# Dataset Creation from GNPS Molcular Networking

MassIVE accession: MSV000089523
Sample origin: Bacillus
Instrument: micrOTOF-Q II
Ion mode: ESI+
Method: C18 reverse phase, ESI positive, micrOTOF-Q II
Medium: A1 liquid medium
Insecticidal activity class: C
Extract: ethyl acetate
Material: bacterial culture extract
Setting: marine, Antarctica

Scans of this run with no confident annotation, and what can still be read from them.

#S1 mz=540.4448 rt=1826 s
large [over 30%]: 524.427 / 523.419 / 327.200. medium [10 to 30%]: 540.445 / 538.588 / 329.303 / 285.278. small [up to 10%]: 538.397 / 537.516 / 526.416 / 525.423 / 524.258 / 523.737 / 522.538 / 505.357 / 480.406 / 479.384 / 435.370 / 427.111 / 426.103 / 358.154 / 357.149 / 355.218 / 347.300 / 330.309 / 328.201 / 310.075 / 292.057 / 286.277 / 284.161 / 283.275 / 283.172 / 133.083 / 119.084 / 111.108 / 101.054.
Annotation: [M+NH4]+ of C28H58O8; a weak lead is CCCCCCCCCCCCCCOCCOCCOCCOCCOCCOCCOCCO or something close to it.
Candidates for C28H58O8 [M+NH4]+, with the chance of each: 0.62 CCCCCCCCCCCCCCOCCOCCOCCOCCOCCOCCOCCO | 0.38 something else

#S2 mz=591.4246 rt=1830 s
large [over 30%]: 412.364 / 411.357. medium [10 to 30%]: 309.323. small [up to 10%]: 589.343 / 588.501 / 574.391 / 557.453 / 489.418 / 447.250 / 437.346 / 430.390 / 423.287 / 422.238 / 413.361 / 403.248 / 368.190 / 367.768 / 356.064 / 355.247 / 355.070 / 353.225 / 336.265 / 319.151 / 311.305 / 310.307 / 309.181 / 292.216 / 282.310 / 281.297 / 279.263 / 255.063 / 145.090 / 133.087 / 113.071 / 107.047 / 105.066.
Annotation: Best ion formula, uncertain: C35H59O7+.

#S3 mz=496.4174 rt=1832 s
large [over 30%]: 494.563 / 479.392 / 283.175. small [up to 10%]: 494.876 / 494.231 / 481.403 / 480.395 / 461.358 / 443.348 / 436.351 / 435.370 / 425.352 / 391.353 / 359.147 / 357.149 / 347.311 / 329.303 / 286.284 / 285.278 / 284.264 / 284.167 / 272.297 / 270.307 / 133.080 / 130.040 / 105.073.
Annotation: Likely formula C26H54O7 ([M+NH4]+, ion C26H58NO7+).

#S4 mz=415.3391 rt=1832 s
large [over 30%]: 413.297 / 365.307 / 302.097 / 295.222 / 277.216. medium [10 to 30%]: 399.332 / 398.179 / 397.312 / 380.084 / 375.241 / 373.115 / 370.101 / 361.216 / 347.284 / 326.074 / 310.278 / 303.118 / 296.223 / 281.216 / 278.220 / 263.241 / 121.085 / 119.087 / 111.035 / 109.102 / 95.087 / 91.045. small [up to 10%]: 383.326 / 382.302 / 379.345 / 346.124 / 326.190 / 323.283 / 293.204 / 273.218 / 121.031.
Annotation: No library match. No formula scored well. Fragments with one fitting formula: 121.085 C5H13O3+, 109.102 C8H13+, 95.087 C7H11+.

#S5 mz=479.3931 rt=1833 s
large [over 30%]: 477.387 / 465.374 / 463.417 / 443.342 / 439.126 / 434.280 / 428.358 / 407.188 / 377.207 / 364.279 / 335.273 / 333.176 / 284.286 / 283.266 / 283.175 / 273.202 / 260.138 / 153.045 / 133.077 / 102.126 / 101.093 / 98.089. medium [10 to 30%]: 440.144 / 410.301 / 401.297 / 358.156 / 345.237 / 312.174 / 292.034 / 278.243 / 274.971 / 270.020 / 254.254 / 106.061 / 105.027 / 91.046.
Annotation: Best ion formula, uncertain: C26H55O7+. Another ion of the same compound would help confirm this. Some main peaks are unassigned, so the spectrum may be mixed.

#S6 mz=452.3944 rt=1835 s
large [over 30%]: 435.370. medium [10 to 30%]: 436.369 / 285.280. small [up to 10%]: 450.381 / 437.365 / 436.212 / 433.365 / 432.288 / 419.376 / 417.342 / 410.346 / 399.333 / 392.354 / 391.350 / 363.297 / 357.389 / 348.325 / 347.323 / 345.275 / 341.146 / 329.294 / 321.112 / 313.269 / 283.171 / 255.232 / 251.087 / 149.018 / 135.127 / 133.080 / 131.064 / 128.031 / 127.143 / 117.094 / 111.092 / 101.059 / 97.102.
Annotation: [M+NH4]+ of C24H50O6; a weak lead is CCCCCCCCCCCCCCOCCOCCOCCOCCOCCO or something close to it. Class: Organooxygen compounds. A better scan would help confirm this.
Candidates for C24H50O6 [M+NH4]+, with the chance of each: 0.60 CCCCCCCCCCCCCCOCCOCCOCCOCCOCCO | 0.40 something else

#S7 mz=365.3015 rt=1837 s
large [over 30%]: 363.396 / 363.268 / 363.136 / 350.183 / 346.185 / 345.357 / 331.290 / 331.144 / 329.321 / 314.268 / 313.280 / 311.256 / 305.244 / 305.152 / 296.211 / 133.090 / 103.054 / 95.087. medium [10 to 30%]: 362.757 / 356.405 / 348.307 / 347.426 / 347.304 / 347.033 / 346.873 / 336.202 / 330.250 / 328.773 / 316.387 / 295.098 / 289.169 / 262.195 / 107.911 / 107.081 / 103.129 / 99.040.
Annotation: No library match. No formula scored well. Precursor loses HCl to 329.321. Fragments with one fitting formula: 95.087 C7H11+.

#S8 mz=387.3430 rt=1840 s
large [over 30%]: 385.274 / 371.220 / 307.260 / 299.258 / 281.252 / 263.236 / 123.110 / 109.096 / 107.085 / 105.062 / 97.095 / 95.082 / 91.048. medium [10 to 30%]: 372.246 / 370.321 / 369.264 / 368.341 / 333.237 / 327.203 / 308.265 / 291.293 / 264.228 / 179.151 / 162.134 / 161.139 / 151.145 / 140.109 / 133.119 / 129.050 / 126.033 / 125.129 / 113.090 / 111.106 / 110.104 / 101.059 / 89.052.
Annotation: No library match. No formula scored well. Fragments with one fitting formula: 161.139 C6H17N4O+.

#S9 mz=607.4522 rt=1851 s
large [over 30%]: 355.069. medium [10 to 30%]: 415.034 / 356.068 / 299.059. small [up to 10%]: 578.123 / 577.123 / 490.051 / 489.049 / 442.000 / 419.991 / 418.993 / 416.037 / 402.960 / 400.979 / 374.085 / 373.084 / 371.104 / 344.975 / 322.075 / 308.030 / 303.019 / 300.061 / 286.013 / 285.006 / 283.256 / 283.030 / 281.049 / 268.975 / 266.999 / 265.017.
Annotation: Likely siloxane background ion.

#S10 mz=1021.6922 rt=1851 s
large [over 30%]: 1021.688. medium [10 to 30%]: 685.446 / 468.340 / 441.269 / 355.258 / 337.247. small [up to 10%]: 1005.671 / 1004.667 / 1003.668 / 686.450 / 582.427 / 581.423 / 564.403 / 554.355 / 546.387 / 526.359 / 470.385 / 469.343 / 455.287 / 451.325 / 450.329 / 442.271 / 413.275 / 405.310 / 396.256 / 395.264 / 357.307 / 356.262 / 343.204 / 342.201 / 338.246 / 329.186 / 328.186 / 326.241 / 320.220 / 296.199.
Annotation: [M+H]+ of C52H92N8O12; a weak lead is CCCCCCCCCCCC1CC(=O)NC(CCC(N)=O)C(=O)NC(CC(C)C)C(=O)NC(CC(C)C)C(=O)NC(C(C)C)C(=O)NC(CC(=O)O)C(=O)NC(CC(C)C)C(=O)NC(C(C)CC)C(=O)O1 or something close to it. Class: Peptidomimetics. A better scan would help confirm this.

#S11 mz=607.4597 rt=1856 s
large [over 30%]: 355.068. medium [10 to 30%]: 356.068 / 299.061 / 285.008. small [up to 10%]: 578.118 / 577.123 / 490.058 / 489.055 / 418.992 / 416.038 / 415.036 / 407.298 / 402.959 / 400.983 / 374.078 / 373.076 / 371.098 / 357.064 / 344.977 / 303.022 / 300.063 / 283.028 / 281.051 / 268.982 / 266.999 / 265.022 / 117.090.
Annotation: Likely siloxane background ion.

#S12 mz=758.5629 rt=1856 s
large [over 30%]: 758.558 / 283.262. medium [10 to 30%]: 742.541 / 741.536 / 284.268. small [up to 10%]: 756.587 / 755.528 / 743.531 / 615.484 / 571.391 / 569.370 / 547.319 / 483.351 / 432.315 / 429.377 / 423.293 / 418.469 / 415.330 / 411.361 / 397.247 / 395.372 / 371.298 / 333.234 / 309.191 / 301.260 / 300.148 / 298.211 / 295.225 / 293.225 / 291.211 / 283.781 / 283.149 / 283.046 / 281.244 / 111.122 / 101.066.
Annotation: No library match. Tentative formulas, best first: C38H80NO13+ (90% of fragment height). Precursor loses NH3 to 741.536.

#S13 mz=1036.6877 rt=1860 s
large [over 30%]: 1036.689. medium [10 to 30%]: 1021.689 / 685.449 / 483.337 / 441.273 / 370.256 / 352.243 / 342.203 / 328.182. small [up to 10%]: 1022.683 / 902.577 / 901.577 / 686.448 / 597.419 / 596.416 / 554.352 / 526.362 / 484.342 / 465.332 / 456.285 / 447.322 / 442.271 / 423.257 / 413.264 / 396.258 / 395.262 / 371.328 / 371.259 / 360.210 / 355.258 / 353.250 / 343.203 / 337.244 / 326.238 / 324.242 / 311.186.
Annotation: [M+H]+ of C53H93N7O13; a weak lead is Pumilacidin B, CC(C)CCCCCCCCCC1CC(=O)NC(CCC(=O)O)C(=O)NC(CC(C)C)C(=O)NC(CC(C)C)C(=O)NC(CC(C)C)C(=O)NC(CC(=O)O)C(=O)NC(CC(C)C)C(=O)NC(C(C)C)C(=O)O1 or something close to it.

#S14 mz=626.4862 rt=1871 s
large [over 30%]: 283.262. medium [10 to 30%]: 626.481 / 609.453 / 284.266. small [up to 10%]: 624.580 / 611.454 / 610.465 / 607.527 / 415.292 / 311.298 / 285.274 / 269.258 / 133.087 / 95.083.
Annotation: Likely CCCCCCCCCCCCCCCC(=O)OCCOCCOCCOCCOCCOCCOCCOCCO or a close isomer (C32H64O10, [M+NH4]+).
Candidates for C32H64O10 [M+NH4]+, with the chance of each: 0.73 CCCCCCCCCCCCCCCC(=O)OCCOCCOCCOCCOCCOCCOCCOCCO | 0.27 something else

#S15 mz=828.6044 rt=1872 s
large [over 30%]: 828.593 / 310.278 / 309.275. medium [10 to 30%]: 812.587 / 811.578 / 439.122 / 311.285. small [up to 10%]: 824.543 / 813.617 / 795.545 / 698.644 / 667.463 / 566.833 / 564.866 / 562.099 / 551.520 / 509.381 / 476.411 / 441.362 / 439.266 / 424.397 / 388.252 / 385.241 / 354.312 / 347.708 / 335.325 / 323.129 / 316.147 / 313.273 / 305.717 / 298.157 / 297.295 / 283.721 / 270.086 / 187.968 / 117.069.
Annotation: Likely formula C42H82O14 ([M+NH4]+, ion C42H86NO14+). A better scan would help confirm this.
Candidates for C42H82O14 [M+NH4]+, with the chance of each: 0.41 CCCCCCCCC=CCCCCCCCC(=O)OCCOCCOCCOCCOCCOCCOCCOCCOCCOCCOCCOCCO | 0.03 CCCCCCCCC=CCCCCCCCC(=O)C(O)COCCOCCOCCOCCOCCOCCOCCOCCOCCOCCOCCO | 0.56 something else
